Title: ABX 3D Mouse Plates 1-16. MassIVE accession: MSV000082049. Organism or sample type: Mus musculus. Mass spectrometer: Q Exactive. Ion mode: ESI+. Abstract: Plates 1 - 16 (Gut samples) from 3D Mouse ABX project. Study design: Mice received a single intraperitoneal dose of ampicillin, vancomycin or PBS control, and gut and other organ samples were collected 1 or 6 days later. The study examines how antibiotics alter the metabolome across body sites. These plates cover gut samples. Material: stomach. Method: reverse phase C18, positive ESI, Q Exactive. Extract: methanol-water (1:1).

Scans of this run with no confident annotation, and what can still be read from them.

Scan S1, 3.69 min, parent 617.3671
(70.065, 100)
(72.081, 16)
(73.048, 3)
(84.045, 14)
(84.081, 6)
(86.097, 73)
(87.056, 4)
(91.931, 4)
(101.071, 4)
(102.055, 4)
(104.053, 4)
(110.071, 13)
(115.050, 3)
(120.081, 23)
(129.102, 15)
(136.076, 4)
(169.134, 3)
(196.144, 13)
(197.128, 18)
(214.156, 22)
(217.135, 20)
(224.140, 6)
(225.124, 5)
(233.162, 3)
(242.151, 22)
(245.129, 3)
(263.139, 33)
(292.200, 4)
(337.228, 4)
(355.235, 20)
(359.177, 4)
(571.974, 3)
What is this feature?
Likely formula C31H48N6O7 ([M+H]+, ion C31H49N6O7+). Class: Polypeptides. Estimated probability 0.90.
Peak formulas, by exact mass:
  70.065 C4H8N+
  72.081 C4H10N+
  84.045 C4H6NO+
  84.081 C5H10N+
  86.097 C5H12N+
  101.071 C4H9N2O+
  102.055 C4H8NO2+
  110.071 C5H8N3+
  120.081 C8H10N+
  129.102 C6H13N2O+
  136.076 C8H10NO+
  196.144 C10H18N3O+
  197.128 C10H17N2O2+
  214.156 C10H20N3O2+
  217.135 C13H17N2O+
  224.140 C11H18N3O2+
  225.124 C11H17N2O3+
  242.151 C11H20N3O3+
  263.139 C14H19N2O3+
  355.235 C17H31N4O4+

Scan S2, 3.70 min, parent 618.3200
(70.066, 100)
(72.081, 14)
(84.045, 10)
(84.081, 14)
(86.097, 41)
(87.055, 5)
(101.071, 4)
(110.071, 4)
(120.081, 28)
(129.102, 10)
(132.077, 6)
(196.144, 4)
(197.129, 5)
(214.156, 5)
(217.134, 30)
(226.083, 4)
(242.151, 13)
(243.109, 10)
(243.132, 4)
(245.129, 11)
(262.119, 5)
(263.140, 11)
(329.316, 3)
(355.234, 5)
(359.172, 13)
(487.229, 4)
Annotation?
Small ions: 129.102 C6H13N2O+, 120.081 C8H10N+, 87.055 C3H7N2O+, 86.097 C5H12N+, 84.081 C5H10N+, 84.045 C4H6NO+, 72.081 C4H10N+, 70.066 C4H8N+.

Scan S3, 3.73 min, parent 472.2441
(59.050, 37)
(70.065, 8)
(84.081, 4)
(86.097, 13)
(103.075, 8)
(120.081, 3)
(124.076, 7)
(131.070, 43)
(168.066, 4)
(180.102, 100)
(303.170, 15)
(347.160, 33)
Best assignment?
Tentative composition C25H34N3O6+. This ion alone may not settle the call. Estimated probability 0.87.
Peak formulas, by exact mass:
  59.050 C3H7O+
  70.065 C4H8N+
  86.097 C5H12N+
  103.075 C5H11O2+
  124.076 C7H10NO+
  131.070 C6H11O3+
  180.102 C10H14NO2+
  303.170 C17H23N2O3+ loss of C8H11NO3
  347.160 C18H23N2O5+ loss of C7H11NO

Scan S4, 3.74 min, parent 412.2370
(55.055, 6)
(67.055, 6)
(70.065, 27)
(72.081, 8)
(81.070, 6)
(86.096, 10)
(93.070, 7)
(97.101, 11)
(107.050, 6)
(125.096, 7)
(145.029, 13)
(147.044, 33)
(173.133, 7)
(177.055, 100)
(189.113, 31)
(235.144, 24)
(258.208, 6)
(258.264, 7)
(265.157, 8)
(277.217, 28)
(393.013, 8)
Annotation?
Small ions: 173.133 C13H17+, 97.101 C7H13+, 93.070 C7H9+, 86.096 C5H12N+, 81.070 C6H9+, 72.081 C4H10N+, 70.065 C4H8N+, 67.055 C5H7+, 55.055 C4H7+.

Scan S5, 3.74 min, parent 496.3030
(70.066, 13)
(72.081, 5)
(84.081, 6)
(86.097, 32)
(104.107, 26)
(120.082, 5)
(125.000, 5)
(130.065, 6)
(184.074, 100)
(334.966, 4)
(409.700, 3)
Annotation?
Likely formula C23H46NO8P ([M+H]+, ion C23H47NO8P+). Class: Glycerophospholipids. Estimated probability 0.92.
Peak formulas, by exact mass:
  70.066 C4H8N+
  72.081 C4H10N+
  84.081 C5H10N+
  86.097 C5H12N+
  104.107 C5H14NO+
  120.082 C8H10N+
  125.000 C2H6O4P+
  130.065 C9H8N+
  184.074 C5H15NO4P+

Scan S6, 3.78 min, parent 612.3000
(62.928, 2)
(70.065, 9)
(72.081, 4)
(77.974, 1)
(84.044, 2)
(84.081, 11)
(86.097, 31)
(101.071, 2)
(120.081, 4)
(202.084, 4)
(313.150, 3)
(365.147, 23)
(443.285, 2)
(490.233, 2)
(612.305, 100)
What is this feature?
Small ions: 120.081 C8H10N+, 101.071 C4H9N2O+, 86.097 C5H12N+, 84.081 C5H10N+, 84.044 C4H6NO+, 72.081 C4H10N+, 70.065 C4H8N+.

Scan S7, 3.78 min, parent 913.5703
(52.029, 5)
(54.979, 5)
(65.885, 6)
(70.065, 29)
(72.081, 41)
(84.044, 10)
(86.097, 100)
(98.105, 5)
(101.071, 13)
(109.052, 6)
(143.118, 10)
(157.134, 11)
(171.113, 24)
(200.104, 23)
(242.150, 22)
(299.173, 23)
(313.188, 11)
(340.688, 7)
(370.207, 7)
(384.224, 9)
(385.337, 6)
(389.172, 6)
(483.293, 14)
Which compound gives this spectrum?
Small ions: 171.113 C8H15N2O2+, 157.134 C8H17N2O+, 143.118 C7H15N2O+, 101.071 C4H9N2O+, 86.097 C5H12N+, 84.044 C4H6NO+, 72.081 C4H10N+, 70.065 C4H8N+.

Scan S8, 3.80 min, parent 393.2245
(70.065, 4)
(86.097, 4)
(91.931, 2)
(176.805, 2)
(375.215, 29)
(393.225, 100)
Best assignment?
Neutral losses: H2O to 375.215. Small ions: 86.097 C5H12N+, 70.065 C4H8N+.

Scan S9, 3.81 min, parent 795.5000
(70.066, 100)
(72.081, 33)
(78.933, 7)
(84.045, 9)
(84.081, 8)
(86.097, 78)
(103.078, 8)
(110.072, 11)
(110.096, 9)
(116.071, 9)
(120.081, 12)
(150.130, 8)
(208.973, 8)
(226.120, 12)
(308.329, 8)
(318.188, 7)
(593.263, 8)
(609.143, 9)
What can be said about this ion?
Small ions: 120.081 C8H10N+, 116.071 C5H10NO2+, 110.096 C7H12N+, 110.072 C5H8N3+, 86.097 C5H12N+, 84.081 C5H10N+, 84.045 C4H6NO+, 72.081 C4H10N+, 70.066 C4H8N+.

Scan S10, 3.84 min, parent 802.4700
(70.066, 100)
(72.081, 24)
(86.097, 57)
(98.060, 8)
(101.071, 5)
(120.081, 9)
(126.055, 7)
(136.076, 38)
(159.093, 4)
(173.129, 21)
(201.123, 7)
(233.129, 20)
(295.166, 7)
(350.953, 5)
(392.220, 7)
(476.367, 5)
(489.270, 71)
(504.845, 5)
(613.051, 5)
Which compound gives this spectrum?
Tentative composition C40H64N7O10+. Estimated probability 0.63.
Peak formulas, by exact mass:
  70.066 C4H8N+
  72.081 C4H10N+
  86.097 C5H12N+
  98.060 C5H8NO+
  101.071 C4H9N2O+
  120.081 C8H10N+
  126.055 C6H8NO2+
  136.076 C8H10NO+
  159.093 C10H11N2+
  173.129 C8H17N2O2+
  201.123 C9H17N2O3+
  233.129 C13H17N2O2+

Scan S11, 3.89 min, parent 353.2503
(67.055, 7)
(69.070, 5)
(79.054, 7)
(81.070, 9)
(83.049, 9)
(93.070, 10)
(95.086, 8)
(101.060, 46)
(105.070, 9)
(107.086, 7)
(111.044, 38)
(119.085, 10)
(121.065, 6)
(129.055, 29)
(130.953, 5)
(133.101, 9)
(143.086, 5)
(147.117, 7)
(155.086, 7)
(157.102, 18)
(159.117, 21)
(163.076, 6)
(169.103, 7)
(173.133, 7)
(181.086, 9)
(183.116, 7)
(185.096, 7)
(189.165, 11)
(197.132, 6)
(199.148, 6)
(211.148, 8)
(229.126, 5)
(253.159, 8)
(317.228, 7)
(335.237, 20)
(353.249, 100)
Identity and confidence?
Tentative composition C24H33O2+. Estimated probability 0.66.
Peak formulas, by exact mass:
  67.055 C5H7+
  69.070 C5H9+
  79.054 C6H7+
  81.070 C6H9+
  83.049 C5H7O+
  93.070 C7H9+
  95.086 C7H11+
  101.060 C5H9O2+
  105.070 C8H9+
  107.086 C8H11+
  111.044 C6H7O2+
  119.085 C9H11+
  121.065 C8H9O+
  133.101 C10H13+
  143.086 C11H11+
  147.117 C11H15+
  155.086 C12H11+ loss of C12H22O2
  157.102 C12H13+ loss of C12H20O2
  159.117 C12H15+ loss of C12H18O2
  163.076 C10H11O2+ loss of C14H22
  173.133 C13H17+ loss of C11H16O2
  183.116 C14H15+ loss of C10H18O2
  185.096 C13H13O+ loss of C11H20O
  189.165 C14H21+ loss of C10H12O2
  197.132 C15H17+ loss of C9H16O2
  199.148 C15H19+ loss of C9H14O2
  211.148 C16H19+ loss of C8H14O2
  253.159 C18H21O+ loss of C6H12O
  317.228 C24H29+ loss of 2 H2O
  335.237 C24H31O+ loss of H2O
  353.249 C24H33O2+ precursor

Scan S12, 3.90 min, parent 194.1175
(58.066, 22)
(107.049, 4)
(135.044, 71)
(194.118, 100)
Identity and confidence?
[M]+ of C11H16NO2; best candidate, uncertain: (4-carboxyphenyl)methyl-trimethylazanium, C[N+](C)(C)Cc1ccc(C(=O)O)cc1. Estimated probability 0.58.
Chance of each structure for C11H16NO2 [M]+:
  (4-carboxyphenyl)methyl-trimethylazanium, C[N+](C)(C)Cc1ccc(C(=O)O)cc1 58%
  (3-carboxyphenyl)methyl-trimethylazanium, C[N+](C)(C)Cc1cccc(C(=O)O)c1 6%
  none of these 36%
Peak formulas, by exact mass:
  58.066 C3H8N+ loss of C8H8O2
  107.049 C7H7O+ loss of C4H9NO
  135.044 C8H7O2+ loss of C3H9N
  194.118 C11H16NO2+ precursor

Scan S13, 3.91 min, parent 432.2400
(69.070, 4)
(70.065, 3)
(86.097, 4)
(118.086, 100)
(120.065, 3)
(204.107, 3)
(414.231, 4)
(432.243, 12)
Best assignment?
Tentative composition C21H38NO6S+. This scan alone may not settle the call. Estimated probability 0.57.
Peak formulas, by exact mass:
  69.070 C5H9+
  86.097 C5H12N+
  118.086 C5H12NO2+
  432.243 C21H38NO6S+ precursor

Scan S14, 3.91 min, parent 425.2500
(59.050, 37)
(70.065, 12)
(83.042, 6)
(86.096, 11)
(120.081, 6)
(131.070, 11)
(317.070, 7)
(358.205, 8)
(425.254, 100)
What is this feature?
Small ions: 131.070 C6H11O3+, 120.081 C8H10N+, 86.096 C5H12N+, 70.065 C4H8N+, 59.050 C3H7O+.

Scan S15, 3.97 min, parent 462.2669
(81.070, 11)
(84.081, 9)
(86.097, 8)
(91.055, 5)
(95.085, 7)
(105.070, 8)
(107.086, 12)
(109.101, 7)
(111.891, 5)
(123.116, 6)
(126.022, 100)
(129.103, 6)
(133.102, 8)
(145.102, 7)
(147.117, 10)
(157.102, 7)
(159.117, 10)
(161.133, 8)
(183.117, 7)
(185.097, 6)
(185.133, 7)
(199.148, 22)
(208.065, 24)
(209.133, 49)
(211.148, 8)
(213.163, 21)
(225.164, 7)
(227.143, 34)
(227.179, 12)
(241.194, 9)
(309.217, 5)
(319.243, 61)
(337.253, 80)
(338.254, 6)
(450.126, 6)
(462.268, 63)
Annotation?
Tentative composition C26H40NO4S+. Estimated probability 0.64.
Peak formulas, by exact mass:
  81.070 C6H9+
  84.081 C5H10N+
  86.097 C5H12N+
  91.055 C7H7+
  95.085 C7H11+
  105.070 C8H9+
  107.086 C8H11+
  109.101 C8H13+
  123.116 C9H15+
  126.022 C2H8NO3S+
  133.102 C10H13+
  145.102 C11H13+
  147.117 C11H15+
  157.102 C12H13+
  159.117 C12H15+
  161.133 C12H17+
  183.117 C14H15+
  185.097 C13H13O+
  185.133 C14H17+
  199.148 C15H19+
  208.065 C7H14NO4S+
  209.133 C16H17+
  211.148 C16H19+
  213.163 C16H21+
  225.164 C17H21+
  227.143 C16H19O+
  227.179 C17H23+
  319.243 C24H31+ loss of C2H9NO4S
  337.253 C24H33O+ loss of C2H7NO3S
  462.268 C26H40NO4S+ precursor
